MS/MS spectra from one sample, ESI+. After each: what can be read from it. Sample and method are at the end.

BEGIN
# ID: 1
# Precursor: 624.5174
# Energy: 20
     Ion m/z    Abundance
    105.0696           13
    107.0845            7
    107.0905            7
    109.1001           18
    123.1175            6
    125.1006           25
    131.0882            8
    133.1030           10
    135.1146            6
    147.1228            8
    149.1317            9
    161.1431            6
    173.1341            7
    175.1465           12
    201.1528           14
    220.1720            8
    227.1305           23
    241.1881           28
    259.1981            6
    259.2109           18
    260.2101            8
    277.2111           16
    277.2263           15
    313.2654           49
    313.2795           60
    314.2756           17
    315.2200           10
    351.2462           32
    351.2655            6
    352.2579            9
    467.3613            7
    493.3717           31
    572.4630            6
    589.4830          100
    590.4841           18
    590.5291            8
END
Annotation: Ion formula C37H70NO6+; adduct and structure open. A better scan would help confirm this. Observed at 250 s.

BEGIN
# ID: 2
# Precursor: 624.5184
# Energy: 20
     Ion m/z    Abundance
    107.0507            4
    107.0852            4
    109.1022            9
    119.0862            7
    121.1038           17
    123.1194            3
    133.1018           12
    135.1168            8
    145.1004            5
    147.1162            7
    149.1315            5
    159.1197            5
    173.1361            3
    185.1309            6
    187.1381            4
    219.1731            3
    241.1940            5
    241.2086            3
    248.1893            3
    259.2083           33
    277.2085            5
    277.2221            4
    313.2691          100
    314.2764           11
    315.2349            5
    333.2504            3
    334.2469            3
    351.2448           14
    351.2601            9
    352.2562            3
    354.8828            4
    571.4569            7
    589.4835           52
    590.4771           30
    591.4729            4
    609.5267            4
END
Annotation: Ion formula C37H70NO6+; adduct and structure open. A better scan would help confirm this. Some main peaks are unassigned, so the spectrum may be mixed. Observed at 248 s.

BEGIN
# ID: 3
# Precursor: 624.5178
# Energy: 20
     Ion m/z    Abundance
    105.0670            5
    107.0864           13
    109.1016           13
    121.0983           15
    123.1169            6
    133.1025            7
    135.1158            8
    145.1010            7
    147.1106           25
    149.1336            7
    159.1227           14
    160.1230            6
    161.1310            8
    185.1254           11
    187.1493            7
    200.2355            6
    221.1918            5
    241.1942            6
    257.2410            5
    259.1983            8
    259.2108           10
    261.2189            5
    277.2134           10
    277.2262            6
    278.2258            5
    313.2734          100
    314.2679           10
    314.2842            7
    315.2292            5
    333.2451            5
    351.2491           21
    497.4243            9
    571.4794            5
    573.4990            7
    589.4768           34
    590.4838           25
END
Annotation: Ion formula probably C37H70NO6+. A better scan would help confirm this. Observed at 245 s.

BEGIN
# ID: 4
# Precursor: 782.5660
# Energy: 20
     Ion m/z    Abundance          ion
    184.0738          100 C5H15NO4P+
    185.0674            3
    185.0797            2
    782.5694           17 C44H81NO8P+ precursor
END
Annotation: C44H81NO8P+; most likely C44H80NO8P as [M+H]+. No structure assigned. (p = 0.81). Observed at 251 s.

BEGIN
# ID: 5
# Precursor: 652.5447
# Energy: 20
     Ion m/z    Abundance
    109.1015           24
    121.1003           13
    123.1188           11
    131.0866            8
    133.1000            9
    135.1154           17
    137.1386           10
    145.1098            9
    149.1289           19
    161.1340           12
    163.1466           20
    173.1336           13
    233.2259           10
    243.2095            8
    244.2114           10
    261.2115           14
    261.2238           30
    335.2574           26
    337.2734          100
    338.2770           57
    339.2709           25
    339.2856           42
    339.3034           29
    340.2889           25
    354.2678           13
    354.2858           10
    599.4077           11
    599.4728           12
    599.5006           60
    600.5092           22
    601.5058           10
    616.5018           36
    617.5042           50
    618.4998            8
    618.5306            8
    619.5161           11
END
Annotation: Ion formula probably C39H74NO6+. A better scan would help confirm this. Observed at 245 s.

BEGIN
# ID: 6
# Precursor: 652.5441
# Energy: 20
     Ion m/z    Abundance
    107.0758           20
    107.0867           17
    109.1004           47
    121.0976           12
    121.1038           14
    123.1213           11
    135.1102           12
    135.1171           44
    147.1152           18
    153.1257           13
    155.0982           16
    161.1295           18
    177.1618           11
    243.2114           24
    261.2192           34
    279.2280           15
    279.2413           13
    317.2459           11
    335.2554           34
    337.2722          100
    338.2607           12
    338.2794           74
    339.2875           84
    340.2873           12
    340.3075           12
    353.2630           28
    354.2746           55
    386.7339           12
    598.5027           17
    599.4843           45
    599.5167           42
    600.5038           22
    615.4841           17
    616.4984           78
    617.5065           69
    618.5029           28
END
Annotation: Ion formula probably C39H72NO6+. What was isolated is the M+2 isotope of that ion. Observed at 247 s.

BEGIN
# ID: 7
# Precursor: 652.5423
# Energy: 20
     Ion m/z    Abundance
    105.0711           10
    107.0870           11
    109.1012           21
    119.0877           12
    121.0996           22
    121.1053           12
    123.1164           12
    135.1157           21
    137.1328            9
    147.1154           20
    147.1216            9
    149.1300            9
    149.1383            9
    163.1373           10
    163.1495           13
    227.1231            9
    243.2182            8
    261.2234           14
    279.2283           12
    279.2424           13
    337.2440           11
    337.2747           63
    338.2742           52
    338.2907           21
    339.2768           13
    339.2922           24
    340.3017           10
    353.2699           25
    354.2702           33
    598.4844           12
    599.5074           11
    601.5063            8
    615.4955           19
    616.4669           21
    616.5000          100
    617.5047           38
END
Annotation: Ion formula probably C39H72NO6+. What was isolated is the M+2 isotope of that ion. Observed at 249 s.

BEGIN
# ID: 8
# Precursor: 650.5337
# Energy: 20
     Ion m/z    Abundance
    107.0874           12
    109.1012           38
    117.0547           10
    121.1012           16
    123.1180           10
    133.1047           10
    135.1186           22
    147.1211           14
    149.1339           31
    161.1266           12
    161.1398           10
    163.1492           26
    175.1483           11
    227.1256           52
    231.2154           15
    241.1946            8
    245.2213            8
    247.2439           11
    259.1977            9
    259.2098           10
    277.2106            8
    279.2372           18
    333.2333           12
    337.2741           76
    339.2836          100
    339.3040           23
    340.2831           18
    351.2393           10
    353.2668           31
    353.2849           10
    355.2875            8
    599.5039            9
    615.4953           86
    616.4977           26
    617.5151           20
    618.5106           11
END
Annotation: Ion formula probably C39H72NO6+. A better scan would help confirm this. Observed at 254 s.

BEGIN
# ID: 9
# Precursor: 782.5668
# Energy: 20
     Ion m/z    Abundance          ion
    184.0745          100 C5H15NO4P+
    185.0769            6
    782.5652           26 C44H81NO8P+ precursor
END
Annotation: C44H81NO8P+; most likely C44H80NO8P as [M+H]+. No structure assigned. Likely class: Glycerophospholipids. (p = 0.94). Observed at 248 s.

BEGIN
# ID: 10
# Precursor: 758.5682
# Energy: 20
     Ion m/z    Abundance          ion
    184.0736          100 C5H15NO4P+
    185.0761            5
    758.5673           20 C42H81NO8P+ precursor
END
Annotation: A weak lead: PC 34:2, C42H80NO8P, [M+H]+. (p = 0.54). Observed at 251 s.

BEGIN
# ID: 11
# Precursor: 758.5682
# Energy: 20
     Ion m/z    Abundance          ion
    184.0735          100 C5H15NO4P+
    185.0762            6
    758.5662           21 C42H81NO8P+ precursor
END
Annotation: A weak lead: PC 34:2, C42H80NO8P, [M+H]+. (p = 0.54). Observed at 252 s.

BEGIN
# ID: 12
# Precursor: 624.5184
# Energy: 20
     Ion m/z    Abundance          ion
    105.0662            3
    107.0869           10
    109.1023            9
    113.0977            4
    119.0832            5
    121.0953           13
    121.1034            8
    123.1190            4
    131.0827            4
    133.1003            6    C10H13+
    135.1132            4
    135.1236            4
    145.1028           10
    147.1166            9    C11H15+
    159.1159           13    C12H15+
    161.1334            5    C12H17+
    187.1528            4
    199.1526            4
    205.1626            4
    241.1992            6
    259.2082           29
    277.2146            7  C18H29O2+
    313.2293            4
    313.2726          100  C19H37O3+
    314.2643            5
    314.2809           21
    315.2755            4
    333.2463            9
    351.2453           14
    571.4588            4
    571.4862            4
    578.3180            4
    589.4844           53 C37H65O5+ (H2O + NH3 lost)
    590.4821           12
    590.5145            4
    608.4645            4
END
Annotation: Ion formula probably C37H70NO6+. Observed at 247 s.

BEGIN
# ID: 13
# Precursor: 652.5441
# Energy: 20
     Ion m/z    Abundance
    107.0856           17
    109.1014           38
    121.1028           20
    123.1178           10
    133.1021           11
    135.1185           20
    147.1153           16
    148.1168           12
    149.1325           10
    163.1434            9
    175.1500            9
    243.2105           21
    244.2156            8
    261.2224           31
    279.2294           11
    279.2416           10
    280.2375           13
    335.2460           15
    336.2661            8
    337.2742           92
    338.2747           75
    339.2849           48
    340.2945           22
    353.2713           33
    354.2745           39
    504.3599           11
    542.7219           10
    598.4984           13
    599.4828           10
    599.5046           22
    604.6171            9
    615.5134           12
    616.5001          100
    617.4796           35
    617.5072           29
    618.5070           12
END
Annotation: Ion formula probably C39H74NO6+. A better scan would help confirm this. Observed at 248 s.

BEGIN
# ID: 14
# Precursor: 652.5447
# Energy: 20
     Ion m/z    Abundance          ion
    107.0848           12     C8H11+
    109.1035           19
    121.1015           29
    123.1167           21
    131.0880           13
    133.1021           14    C10H13+
    135.1135           22
    135.1202           30
    137.1330           21    C10H17+
    147.1163           21    C11H15+
    149.1350           28
    159.1157           19
    161.1323           13    C12H17+
    233.2176           15
    243.2078           23
    243.2198           15
    261.2198           58   C18H29O+
    261.2332           16
    262.2025           17 C13H28NO4+
    279.2182           19  C14H31O5+
    335.2606           46  C24H33N+•
    337.2740           95  C21H37O3+
    338.2767           93
    339.2892          100  C21H39O3+
    339.3082           16
    340.2809           14
    340.3091           25
    353.2770           26
    354.2726           20
    473.3751           18
    599.5020           92 C39H67O4+ (2 H2O + NH3 lost)
    600.5096           59 C39H68O4+•
    601.5131           14
    616.5073           66 C39H68O5+•
    617.5129           54 C39H69O5+ (H2O + NH3 lost)
    618.5175           15
END
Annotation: Ion formula probably C39H74NO6+. A better scan would help confirm this. (p = 0.87). Observed at 246 s.

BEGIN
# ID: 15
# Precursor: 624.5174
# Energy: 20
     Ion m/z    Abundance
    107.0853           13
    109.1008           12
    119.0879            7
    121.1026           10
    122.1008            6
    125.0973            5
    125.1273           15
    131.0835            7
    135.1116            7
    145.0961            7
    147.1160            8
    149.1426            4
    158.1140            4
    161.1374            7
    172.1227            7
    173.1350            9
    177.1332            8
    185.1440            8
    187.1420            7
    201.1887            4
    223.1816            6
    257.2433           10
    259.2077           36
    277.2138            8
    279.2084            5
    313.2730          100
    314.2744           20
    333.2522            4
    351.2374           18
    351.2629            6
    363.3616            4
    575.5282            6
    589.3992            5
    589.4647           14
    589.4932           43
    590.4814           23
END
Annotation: Ion formula C37H70NO6+; adduct and structure open. A better scan would help confirm this. Observed at 249 s.

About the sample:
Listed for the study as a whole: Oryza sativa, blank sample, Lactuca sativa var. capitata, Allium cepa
Mass spectrometer: Waters Xevo G2 Q-Tof
Sample: organism: Glycine max; tissue: seed
Study: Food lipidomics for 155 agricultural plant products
